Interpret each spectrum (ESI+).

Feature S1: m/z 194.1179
56.050 6 C3H6N+
58.065 19 C3H8N+
84.957 7
107.049 15 C7H7O+ loss of C4H9NO
110.868 7
135.044 100 C8H7O2+ loss of C3H9N
149.060 9 C9H9O2+ loss of C2H7N
172.914 6
176.092 6
194.118 98 precursor
What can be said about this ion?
Tentatively (4-carboxyphenyl)methyl-trimethylazanium, C[N+](C)(C)Cc1ccc(C(=O)O)cc1 (C11H16NO2, [M]+). (p = 0.56). Observed at 6.8 min.
Chance of each structure for C11H16NO2 [M]+: (4-carboxyphenyl)methyl-trimethylazanium, C[N+](C)(C)Cc1ccc(C(=O)O)cc1: 0.56; (3-carboxyphenyl)methyl-trimethylazanium, C[N+](C)(C)Cc1cccc(C(=O)O)c1: 0.06; other: 0.38

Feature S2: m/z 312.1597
69.070 33 C5H9+
73.028 6 C3H5O2+
84.081 10 C5H10N+ tetrahydropyridinium (piperidine type)
86.096 6 C5H12N+ (piece *N1CCCCC1)
103.054 9 C8H7+
112.076 51 C6H10NO+ (piece *C(=O)N1CCCCC1)
131.049 15 C9H7O+
141.070 77 C11H9+
154.139 5
169.065 96 C12H9O+
197.060 24 C13H9O2+
199.075 17 C13H11O2+ (piece *C=CC=CC=Cc1ccc2c(c1)OCO2)
227.070 100 C14H11O3+ (piece *C(=O)C=CC=CC=Cc1ccc2c(c1)OCO2)
312.159 47 precursor
Which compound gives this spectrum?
[M+H]+ of C19H21NO3, probably Piperettine, O=C(C=CC=CC=Cc1ccc2c(c1)OCO2)N1CCCCC1. (p = 0.71). Observed at 6.8 min.
Chance of each structure for C19H21NO3 [M+H]+: Piperettine, O=C(C=CC=CC=Cc1ccc2c(c1)OCO2)N1CCCCC1: 0.71; other: 0.29

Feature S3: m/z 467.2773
50.031 4
55.054 5 C4H7+
57.034 9 C3H5O+
57.070 36 C4H9+
60.022 5
67.054 7 C5H7+
69.070 8 C5H9+
71.086 29 C5H11+
81.070 15 C6H9+
83.086 13 C6H11+
85.101 12 C6H13+
95.086 15 C7H11+
98.984 46 H4O4P+
109.101 10 C8H13+
123.117 6 C9H15+
155.010 48 C3H8O5P+
296.165 6
313.273 100 C19H37O3+
447.193 6
449.266 19 C22H42O7P+ loss of H2O
Identity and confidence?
Best ion formula, uncertain: C22H44O8P+. (p = 0.68). Observed at 6.9 min.

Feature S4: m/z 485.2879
55.055 4
57.034 6 C3H5O+
57.070 34 C4H9+
67.054 5 C5H7+
69.070 3
70.954 3
71.086 18 C5H11+
81.070 7 C6H9+
83.086 4 C6H11+
85.101 13 C6H13+
95.085 12 C7H11+
98.984 24 H4O4P+
109.101 5 C8H13+
111.030 3
123.116 3
123.861 3
154.814 3
154.826 3
155.010 12 C3H8O5P+
157.916 3
173.021 4
185.198 3
239.235 5
257.247 4
313.274 100 C19H37O3+
359.764 3
449.266 9 C22H42O7P+ loss of 2 H2O
Which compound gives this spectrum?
Tentatively the lipid LPG 16:0 (C22H45O9P, [M+H]+). (p = 0.67). Observed at 6.9 min.

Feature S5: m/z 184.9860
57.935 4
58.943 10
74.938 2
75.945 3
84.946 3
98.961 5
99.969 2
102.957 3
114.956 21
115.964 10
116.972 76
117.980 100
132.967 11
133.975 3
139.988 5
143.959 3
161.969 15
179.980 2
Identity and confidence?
Likely inorganic or metal-containing ion. (p = 0.80). Observed at 6.9 min.

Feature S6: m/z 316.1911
69.070 21 C5H9+
77.038 5 C6H5+
81.070 10 C6H9+
86.097 61 C5H12N+
93.070 9 C7H9+
97.101 12 C7H13+
112.076 18 C6H10NO+
121.102 12 C9H13+
125.114 5
135.044 100 C8H7O2+
139.112 13 C9H15O+
140.115 7
179.211 6
203.129 27
204.131 10
215.776 5
216.155 5
231.101 7 C14H15O3+ loss of C5H11N
251.867 9
260.191 6
316.191 60 precursor
Which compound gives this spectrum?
Tentatively piperettine, O=C(CCCCC=Cc1ccc2c(c1)OCO2)N1CCCCC1 (C19H25NO3, [M+H]+). (p = 0.53). Observed at 6.9 min.
Chance of each structure for C19H25NO3 [M+H]+: piperettine, O=C(CCCCC=Cc1ccc2c(c1)OCO2)N1CCCCC1: 0.53; CCC(C=CC(=O)N1CCCCC1)Cc1ccc2c(c1)OCO2: 0.04; other: 0.43

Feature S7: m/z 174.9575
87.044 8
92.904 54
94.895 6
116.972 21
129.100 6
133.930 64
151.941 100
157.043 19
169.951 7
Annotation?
Likely inorganic or metal-containing ion. (p = 0.80). Observed at 7.0 min.

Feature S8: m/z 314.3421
57.070 3 C4H9+
72.081 13 C4H10N+
90.091 13 C4H12NO+
135.872 3
213.945 3
314.342 100 precursor
Identity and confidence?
[M]+ of C20H44NO; probably hexadecyl-(2-hydroxyethyl)-dimethylazanium, CCCCCCCCCCCCCCCC[N+](C)(C)CCO or a near isomer. Class: Organonitrogen compounds. (p = 0.72). Observed at 7.1 min.
Chance of each structure for C20H44NO [M]+: hexadecyl-(2-hydroxyethyl)-dimethylazanium, CCCCCCCCCCCCCCCC[N+](C)(C)CCO: 0.72; other: 0.28

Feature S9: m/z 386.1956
60.944 6
61.916 6
83.049 15 C5H7O+
93.070 17 C7H9+
105.070 100 C8H9+
121.065 18 C8H9O+
299.730 7
313.118 9
Which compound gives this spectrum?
C22H28NO5+; most likely C22H24O5 as [M+NH4]+. No structure assigned. A better scan would help confirm this. (p = 0.72). Observed at 7.1 min.

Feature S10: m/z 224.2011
53.039 3
55.054 3
57.070 12 C4H9+
58.065 21 C3H8N+
60.081 11 C3H10N+
67.054 6 C5H7+
69.070 9 C5H9+
77.039 3
79.054 35 C6H7+
81.034 9 C5H5O+
81.070 6 C6H9+
83.049 2
83.086 2
91.054 27 C7H7+
93.070 100 C7H9+
95.049 9 C6H7O+
98.060 4 C5H8NO+
103.054 4 C8H7+
105.045 5
109.101 3
113.964 7
114.948 2
119.049 12
121.065 36 C8H9O+
141.959 2
151.112 3
155.974 10
159.969 4
165.055 58
168.139 7 C10H18NO+ loss of C4H8
177.956 9
200.973 6
224.201 81 precursor
What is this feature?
Tentatively the lipid FA 10:2 amide of isobutylamine (C14H25NO, [M+H]+). (p = 0.59). Observed at 7.1 min.

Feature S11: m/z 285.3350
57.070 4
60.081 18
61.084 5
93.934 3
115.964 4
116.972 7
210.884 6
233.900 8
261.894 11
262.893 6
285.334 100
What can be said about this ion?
Small ions: 60.081 C3H10N+, 57.070 C4H9+. Observed at 7.1 min.

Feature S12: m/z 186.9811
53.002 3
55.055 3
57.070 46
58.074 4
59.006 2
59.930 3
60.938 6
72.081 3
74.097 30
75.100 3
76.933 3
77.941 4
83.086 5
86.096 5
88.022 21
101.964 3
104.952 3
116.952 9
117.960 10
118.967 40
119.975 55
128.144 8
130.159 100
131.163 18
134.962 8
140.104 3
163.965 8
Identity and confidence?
Likely inorganic or metal-containing ion. A better scan would help confirm this. (p = 0.78). Observed at 7.2 min.

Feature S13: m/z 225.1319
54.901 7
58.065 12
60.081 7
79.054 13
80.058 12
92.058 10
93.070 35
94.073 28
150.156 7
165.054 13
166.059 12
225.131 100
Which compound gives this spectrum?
Precursor loses C3H9N to 166.059. Small ions: 93.070 C7H9+, 79.054 C6H7+, 60.081 C3H10N+, 58.065 C3H8N+. Observed at 7.2 min.

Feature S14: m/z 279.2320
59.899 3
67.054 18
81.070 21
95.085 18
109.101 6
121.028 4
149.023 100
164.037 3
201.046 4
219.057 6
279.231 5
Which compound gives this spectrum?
The ion is C18H31O2+. Some main peaks are unassigned, so the spectrum may be mixed. Observed at 7.3 min.

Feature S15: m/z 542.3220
53.078 4
67.054 4 C5H7+
79.055 5 C6H7+
81.070 9 C6H9+
86.096 18 C5H12N+
95.086 6 C7H11+
104.107 100 C5H14NO+
146.982 15 C2H5NaO4P+
186.067 4
323.378 4
363.716 5
425.842 6
483.249 32 C23H41NaO7P+ loss of C3H9N
542.322 29 precursor
Best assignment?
C26H50NNaO7P+; most likely C26H50NO7P as [M+Na]+. No structure assigned. (p = 0.94). Observed at 7.3 min.

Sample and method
Organism or sample type: Homo sapiens
MS platform: Q Exactive
Sample metadata: clinical group: cystic fibrosis
Data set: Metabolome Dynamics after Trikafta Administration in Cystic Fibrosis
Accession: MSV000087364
